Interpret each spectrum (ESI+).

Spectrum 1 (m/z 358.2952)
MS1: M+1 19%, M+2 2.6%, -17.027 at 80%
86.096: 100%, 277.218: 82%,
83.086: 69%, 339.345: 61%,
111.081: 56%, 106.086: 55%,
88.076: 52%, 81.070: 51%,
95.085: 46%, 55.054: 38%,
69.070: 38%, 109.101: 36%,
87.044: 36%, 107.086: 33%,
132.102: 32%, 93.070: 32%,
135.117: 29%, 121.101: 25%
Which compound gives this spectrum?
Ion formula probably C20H40NO4+. It comes off at 4.4 min. CE 30.

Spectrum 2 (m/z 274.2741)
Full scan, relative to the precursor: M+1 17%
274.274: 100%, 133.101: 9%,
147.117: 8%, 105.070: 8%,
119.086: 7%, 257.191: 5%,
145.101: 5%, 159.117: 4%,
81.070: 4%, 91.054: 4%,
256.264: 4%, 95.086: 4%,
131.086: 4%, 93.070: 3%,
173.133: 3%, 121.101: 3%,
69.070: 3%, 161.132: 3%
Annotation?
Losses from the precursor: H2O to 256.264. Composition C16H36NO2+; not identified further. It comes off at 4.4 min. CE 30.

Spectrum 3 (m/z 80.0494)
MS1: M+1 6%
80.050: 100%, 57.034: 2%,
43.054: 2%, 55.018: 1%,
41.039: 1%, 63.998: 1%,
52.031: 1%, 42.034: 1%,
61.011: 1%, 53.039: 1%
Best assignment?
Losses from the precursor: HCN to 53.039. Assigned ions: 42.034 C2H4N+, 41.039 C3H5+. Ion formula probably C5H6N+. It comes off at 4.4 min. CE 30.

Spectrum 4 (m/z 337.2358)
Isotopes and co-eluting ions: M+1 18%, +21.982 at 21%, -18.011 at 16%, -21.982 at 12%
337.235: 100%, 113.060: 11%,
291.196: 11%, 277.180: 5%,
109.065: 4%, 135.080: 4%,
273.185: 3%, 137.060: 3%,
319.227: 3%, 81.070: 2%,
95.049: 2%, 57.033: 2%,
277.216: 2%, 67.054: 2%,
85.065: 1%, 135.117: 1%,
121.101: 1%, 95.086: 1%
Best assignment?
Small ions: 135.080 C9H11O+, 113.060 C6H9O2+, 109.065 C7H9O+, 95.049 C6H7O+, 85.065 C5H9O+, 81.070 C6H9+, 67.054 C5H7+, 57.033 C3H5O+. It comes off at 4.4 min. CE 30.

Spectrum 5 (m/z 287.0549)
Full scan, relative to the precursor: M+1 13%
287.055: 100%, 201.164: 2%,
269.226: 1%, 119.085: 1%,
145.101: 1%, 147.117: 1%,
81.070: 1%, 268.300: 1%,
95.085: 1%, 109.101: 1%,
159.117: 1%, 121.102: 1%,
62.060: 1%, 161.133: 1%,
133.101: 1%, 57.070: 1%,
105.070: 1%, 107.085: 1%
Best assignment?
Small ions: 81.070 C6H9+, 62.060 C2H8NO+, 57.070 C4H9+. It comes off at 4.3 min. CE 30.

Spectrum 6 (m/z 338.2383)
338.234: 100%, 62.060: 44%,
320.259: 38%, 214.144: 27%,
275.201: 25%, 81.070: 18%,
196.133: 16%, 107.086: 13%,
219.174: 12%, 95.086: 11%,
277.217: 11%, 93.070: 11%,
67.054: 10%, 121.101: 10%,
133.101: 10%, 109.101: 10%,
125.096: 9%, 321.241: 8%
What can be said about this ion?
Small ions: 133.101 C10H13+, 121.101 C9H13+, 107.086 C8H11+, 95.086 C7H11+, 93.070 C7H9+, 81.070 C6H9+, 67.054 C5H7+, 62.060 C2H8NO+. The spectrum may be mixed. It comes off at 4.4 min. CE 30.

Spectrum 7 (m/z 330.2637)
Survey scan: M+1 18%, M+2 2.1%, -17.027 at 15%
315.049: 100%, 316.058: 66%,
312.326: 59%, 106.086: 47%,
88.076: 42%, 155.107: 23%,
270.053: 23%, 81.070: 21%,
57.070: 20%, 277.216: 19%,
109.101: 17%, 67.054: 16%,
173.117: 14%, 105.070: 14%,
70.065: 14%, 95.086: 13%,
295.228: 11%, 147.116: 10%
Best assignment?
Losses from the precursor: H2O + NH3 to 295.228. Peaks explained: 277.216 C18H29O2+, 155.107 C9H15O2+, 109.101 C8H13+, 81.070 C6H9+, 67.054 C5H7+, 57.070 C4H9+. Ion formula probably C18H36NO4+. It comes off at 4.3 min. CE 30.

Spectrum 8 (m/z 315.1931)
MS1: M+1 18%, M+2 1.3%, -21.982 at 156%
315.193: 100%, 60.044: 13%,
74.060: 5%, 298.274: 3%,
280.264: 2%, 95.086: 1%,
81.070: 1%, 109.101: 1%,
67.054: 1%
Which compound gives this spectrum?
Ion formula probably C18H28NaO3+. This ion alone may not settle the call. It comes off at 4.4 min. CE 30.

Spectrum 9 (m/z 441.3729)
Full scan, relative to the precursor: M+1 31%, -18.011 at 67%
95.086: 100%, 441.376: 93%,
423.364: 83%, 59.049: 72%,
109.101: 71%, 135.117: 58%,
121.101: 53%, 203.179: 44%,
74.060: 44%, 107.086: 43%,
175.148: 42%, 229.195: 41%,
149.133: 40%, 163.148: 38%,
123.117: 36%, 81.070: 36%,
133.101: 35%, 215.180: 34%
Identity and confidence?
Small ions: 149.133 C11H17+, 135.117 C10H15+, 121.101 C9H13+, 109.101 C8H13+, 107.086 C8H11+, 95.086 C7H11+, 74.060 C3H8NO+, 59.049 C3H7O+. It comes off at 4.3 min. CE 30.

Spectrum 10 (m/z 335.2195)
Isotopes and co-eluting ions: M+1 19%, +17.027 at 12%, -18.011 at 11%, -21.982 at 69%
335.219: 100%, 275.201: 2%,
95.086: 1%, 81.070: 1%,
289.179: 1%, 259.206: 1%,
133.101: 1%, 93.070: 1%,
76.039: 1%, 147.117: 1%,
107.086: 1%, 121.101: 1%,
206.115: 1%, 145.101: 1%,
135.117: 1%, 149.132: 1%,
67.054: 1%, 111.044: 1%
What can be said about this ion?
Likely formula C18H32O4 ([M+Na]+, ion C18H32NaO4+). This ion alone may not settle the call. It comes off at 4.4 min. CE 30.

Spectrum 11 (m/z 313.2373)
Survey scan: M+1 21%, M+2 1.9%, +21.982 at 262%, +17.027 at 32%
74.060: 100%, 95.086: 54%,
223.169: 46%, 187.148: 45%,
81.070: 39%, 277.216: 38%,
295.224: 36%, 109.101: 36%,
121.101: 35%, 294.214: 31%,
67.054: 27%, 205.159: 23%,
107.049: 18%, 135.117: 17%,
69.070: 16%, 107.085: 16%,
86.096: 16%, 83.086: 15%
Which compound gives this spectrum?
Losses from the precursor: 2 H2O to 277.216. Small ions: 135.117 C10H15+, 121.101 C9H13+, 109.101 C8H13+, 107.049 C7H7O+, 95.086 C7H11+, 81.070 C6H9+, 74.060 C3H8NO+, 67.054 C5H7+. It comes off at 4.4 min. CE 30.

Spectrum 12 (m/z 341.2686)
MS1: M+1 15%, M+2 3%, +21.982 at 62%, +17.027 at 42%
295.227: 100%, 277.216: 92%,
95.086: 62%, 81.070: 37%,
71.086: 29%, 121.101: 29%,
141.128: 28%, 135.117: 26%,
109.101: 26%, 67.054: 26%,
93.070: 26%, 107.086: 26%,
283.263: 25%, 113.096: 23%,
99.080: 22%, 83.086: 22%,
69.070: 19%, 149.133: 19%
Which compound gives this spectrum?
Losses from the precursor: C2H6O to 295.227. Fragments: 295.227 C18H31O3+, 277.216 C18H29O2+, 95.086 C7H11+. Likely formula C20H36O4 ([M+H]+, ion C20H37O4+). It comes off at 4.3 min. CE 30.

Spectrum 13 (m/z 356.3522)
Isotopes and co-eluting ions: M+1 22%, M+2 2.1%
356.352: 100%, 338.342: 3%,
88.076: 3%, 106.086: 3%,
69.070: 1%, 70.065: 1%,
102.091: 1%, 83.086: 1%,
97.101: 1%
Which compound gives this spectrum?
Losses from the precursor: H2O to 338.342. Fragments: 338.342 C22H44NO+, 106.086 C4H12NO2+, 88.076 C4H10NO+. [M+H]+ of C22H45NO2; probably n-oleyldiethanolamine, CCCCCCCCC=CCCCCCCCCN(CCO)CCO or a near isomer. It comes off at 4.3 min. CE 30.
Ranked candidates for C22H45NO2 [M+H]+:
n-oleyldiethanolamine, CCCCCCCCC=CCCCCCCCCN(CCO)CCO, p=71%
not listed, p=29%

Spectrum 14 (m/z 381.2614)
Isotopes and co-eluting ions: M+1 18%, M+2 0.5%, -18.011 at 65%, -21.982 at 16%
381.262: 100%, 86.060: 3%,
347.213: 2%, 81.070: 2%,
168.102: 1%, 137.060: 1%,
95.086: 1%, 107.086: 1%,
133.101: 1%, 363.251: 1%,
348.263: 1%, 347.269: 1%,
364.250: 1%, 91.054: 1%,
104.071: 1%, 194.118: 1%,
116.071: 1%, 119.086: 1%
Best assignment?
Losses from the precursor: H2O to 363.251. Likely formula C20H38O5 ([M+Na]+, ion C20H38NaO5+). This ion alone may not settle the call. It comes off at 4.4 min. CE 30.

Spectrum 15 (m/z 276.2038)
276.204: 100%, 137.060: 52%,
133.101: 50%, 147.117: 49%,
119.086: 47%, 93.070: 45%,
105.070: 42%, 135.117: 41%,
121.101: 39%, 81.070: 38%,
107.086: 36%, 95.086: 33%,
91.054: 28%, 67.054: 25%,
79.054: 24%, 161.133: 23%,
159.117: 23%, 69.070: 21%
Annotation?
Composition C18H27O2+; not identified further. What was isolated is the M+1 isotope of that ion. It comes off at 4.4 min. CE 30.

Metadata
Species: Medicago sativa (alfalfa silage)
Mass spectrometer: Thermo Orbitrap Exploris 120
Method: positive mode
Treatment: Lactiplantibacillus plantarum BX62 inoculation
Material: alfalfa silage
This injection: sample source: BX62 Silage; chromatography: Reversed phase; Phenomenex Kinetex HILIC (50 x 2.1 mm, 2.6 μm); factor: BX62 inoculation
Study: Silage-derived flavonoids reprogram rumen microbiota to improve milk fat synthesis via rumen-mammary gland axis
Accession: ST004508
